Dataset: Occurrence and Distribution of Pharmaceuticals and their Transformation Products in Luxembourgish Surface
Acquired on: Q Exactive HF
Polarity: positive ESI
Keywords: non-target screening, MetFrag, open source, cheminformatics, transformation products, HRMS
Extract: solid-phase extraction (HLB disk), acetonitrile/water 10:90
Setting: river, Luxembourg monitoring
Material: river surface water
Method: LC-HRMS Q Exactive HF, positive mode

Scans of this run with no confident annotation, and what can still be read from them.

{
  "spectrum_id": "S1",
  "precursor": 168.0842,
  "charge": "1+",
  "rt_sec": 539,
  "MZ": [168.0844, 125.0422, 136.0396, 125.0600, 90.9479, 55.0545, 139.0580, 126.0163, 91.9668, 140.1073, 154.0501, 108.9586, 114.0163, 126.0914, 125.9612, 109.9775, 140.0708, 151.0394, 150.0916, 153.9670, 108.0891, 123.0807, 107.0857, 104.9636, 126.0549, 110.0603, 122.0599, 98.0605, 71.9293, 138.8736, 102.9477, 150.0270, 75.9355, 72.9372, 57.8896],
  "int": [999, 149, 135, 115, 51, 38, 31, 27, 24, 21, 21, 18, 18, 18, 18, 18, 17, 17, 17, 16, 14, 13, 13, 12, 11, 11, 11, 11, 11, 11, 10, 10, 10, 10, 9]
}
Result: Tentative composition C9H14NS+.

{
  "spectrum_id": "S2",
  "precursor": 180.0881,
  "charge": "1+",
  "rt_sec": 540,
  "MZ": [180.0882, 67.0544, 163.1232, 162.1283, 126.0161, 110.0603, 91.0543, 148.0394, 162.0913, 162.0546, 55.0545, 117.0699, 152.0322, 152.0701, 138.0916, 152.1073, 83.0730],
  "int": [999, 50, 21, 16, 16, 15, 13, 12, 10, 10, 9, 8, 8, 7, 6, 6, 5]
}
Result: Tentative composition C7H10N5O+.

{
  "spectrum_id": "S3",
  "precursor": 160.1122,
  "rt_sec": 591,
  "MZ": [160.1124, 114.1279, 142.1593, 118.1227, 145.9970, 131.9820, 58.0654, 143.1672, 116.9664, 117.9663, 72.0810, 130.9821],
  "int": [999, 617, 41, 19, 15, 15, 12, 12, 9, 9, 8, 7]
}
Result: Tentative composition C11H14N+.

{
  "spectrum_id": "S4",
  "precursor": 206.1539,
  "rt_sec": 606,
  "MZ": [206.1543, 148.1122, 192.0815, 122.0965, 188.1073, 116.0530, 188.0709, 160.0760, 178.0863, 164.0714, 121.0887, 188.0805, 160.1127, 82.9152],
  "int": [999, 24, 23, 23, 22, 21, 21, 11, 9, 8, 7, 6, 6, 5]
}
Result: Mass differences fit C2H6O to 160.1127. C13H20NO+; most likely C13H19NO as [M+H]+. No structure assigned.

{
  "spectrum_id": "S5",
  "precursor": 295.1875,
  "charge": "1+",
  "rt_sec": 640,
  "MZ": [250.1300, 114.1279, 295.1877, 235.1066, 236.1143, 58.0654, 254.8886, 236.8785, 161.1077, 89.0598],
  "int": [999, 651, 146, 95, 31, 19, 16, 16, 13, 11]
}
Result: Mass differences fit C2H7N to 250.1300. Fragments with one fitting formula: 114.1279 C7H16N+. No confident formula. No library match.

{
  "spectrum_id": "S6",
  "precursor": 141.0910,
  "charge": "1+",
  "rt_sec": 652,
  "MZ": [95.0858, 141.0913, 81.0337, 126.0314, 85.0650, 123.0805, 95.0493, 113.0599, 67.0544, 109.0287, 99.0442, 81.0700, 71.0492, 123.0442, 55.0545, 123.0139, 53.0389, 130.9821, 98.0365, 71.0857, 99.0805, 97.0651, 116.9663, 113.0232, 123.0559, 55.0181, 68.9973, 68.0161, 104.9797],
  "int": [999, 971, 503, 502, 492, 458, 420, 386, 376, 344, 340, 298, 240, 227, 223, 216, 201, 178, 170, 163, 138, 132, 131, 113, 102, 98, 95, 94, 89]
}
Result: Mass differences fit H2O to 123.0805, C2H4 to 113.0599, CH2O2 to 95.0858, C2H6O to 95.0493. Fragment formulas: 95.0858 C7H11+, 81.0337 C5H5O+. C8H13O2+; most likely C8H12O2 as [M+H]+. No structure assigned. Estimated probability 0.84.

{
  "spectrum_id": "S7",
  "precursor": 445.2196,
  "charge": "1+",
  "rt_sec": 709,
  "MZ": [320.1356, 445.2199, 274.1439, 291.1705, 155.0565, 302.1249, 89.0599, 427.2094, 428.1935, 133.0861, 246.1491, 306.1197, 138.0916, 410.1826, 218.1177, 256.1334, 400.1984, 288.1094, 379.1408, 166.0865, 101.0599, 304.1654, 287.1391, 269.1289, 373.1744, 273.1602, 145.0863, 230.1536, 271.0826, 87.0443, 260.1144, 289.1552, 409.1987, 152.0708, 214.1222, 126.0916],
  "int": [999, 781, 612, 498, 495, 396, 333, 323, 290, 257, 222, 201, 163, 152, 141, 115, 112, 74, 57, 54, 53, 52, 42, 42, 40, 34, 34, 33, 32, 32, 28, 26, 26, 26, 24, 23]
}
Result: Mass differences fit NH3 to 428.1935, H2O to 427.2094, H2O + NH3 to 410.1826, CH3NO to 400.1984. Fragment formulas: 427.2094 C21H27N6O4+, 320.1356 C14H18N5O4+, 302.1249 C14H16N5O3+, 291.1705 C16H23N2O3+, 274.1439 C16H20NO3+, 155.0565 C5H7N4O2+. C21H29N6O5+; most likely C21H28N6O5 as [M+H]+. No structure assigned. Estimated probability 0.82.

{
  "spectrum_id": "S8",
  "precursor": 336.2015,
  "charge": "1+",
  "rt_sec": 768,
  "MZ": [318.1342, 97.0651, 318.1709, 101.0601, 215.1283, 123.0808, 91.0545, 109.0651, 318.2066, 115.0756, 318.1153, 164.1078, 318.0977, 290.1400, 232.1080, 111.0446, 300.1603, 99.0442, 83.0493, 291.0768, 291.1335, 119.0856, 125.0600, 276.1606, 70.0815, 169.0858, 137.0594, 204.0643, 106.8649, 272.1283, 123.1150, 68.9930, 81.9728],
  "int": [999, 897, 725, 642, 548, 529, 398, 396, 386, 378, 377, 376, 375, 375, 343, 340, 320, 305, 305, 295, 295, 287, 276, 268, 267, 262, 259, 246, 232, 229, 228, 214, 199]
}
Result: Tentative composition C15H30NO7+. The call may need more than this one scan.

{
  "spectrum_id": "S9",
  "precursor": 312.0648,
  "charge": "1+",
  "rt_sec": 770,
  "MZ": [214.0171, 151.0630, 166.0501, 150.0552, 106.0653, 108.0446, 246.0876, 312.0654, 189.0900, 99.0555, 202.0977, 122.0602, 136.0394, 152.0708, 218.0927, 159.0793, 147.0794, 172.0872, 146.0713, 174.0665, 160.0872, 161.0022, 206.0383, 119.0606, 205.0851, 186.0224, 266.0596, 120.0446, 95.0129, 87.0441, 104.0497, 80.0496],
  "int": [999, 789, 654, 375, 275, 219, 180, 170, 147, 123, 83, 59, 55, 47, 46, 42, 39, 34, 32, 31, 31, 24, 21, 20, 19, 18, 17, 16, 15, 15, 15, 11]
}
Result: [M+H]+ of C12H13N3O5S, probably Cc1cc(NS(=O)(=O)c2ccc(NCC(=O)O)cc2)no1. Likely class: Benzene and substituted derivatives. Estimated probability 0.72.
Candidates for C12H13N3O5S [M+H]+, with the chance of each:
  Cc1cc(NS(=O)(=O)c2ccc(NCC(=O)O)cc2)no1 (0.72)
  not listed (0.28)

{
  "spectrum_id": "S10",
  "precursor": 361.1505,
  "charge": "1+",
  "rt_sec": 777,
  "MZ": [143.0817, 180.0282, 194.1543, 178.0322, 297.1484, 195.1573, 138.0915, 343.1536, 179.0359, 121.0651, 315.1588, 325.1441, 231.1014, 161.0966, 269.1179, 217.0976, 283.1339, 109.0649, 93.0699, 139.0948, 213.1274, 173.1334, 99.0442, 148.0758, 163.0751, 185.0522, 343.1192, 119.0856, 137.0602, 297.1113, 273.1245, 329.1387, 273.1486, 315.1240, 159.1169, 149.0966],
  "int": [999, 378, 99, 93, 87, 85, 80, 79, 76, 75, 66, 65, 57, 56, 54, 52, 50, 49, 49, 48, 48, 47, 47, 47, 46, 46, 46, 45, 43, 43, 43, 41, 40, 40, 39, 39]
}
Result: Fragments with one fitting formula: 143.0817 C6H11N2O2+, 138.0915 C8H12NO+, 121.0651 C8H9O+. Candidate ion formulas, none certain: C17H21N4O5+ (71% of fragment height). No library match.

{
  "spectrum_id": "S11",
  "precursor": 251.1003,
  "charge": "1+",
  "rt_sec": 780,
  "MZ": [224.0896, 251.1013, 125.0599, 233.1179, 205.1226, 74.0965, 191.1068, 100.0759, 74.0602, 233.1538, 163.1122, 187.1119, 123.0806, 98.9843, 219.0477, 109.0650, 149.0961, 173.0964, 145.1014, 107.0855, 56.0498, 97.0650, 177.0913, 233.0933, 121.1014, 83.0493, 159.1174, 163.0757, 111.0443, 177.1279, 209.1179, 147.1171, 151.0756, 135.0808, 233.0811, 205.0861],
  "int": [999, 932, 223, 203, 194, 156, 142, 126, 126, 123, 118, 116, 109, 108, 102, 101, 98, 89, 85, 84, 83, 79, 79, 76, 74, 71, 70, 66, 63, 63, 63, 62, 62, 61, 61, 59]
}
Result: Mass differences fit HCN to 224.0896. Tentative composition C10H16N2NaO4+. Estimated probability 0.57.

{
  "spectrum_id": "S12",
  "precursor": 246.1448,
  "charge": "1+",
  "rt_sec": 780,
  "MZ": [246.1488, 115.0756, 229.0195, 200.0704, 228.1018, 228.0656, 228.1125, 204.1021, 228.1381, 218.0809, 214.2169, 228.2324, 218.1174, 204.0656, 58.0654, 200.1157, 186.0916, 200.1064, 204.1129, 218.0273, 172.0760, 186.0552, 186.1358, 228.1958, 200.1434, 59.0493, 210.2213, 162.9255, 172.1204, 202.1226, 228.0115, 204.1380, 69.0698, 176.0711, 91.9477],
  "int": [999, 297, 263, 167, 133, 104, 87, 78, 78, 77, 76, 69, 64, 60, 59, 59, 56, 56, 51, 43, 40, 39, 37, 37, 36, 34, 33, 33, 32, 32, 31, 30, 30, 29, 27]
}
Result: Fragments with one fitting formula: 115.0756 C6H11O2+, 69.0698 C5H9+, 59.0493 C3H7O+, 58.0654 C3H8N+. No confident formula. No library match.

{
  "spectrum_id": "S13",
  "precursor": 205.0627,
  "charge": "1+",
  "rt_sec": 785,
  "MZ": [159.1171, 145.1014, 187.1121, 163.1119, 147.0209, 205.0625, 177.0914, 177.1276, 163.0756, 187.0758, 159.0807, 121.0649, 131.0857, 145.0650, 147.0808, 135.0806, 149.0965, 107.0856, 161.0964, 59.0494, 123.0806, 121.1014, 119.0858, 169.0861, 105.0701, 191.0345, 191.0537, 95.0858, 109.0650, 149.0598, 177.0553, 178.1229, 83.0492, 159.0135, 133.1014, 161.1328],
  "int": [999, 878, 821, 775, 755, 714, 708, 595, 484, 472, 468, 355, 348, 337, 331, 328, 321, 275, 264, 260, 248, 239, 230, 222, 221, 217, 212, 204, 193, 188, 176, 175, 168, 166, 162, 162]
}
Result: Tentative composition C10H14KO2+. Another ion of the same compound would help confirm this.

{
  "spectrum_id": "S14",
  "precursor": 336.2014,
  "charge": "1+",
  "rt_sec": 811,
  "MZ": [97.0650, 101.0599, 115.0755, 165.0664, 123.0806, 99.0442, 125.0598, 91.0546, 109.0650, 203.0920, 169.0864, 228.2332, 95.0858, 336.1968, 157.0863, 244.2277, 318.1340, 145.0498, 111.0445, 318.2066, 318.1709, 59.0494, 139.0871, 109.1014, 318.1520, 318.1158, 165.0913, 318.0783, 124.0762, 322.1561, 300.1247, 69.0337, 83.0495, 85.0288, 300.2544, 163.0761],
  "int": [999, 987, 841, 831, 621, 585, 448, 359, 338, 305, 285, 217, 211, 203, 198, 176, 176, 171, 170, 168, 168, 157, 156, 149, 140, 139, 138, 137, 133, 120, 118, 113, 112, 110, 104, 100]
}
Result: Tentative composition C15H30NO7+. Estimated probability 0.59.

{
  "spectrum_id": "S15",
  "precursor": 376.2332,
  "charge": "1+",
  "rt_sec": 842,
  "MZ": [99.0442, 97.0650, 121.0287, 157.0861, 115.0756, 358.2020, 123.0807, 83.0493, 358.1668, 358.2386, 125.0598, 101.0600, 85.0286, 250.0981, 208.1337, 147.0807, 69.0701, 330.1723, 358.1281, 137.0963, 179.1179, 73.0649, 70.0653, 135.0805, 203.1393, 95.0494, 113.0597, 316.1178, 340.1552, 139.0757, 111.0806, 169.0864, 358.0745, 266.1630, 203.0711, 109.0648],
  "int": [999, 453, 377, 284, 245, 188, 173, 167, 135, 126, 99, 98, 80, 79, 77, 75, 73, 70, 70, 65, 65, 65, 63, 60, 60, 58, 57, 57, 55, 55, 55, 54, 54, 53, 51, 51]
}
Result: Tentative composition C18H34NO7+. Estimated probability 0.58.
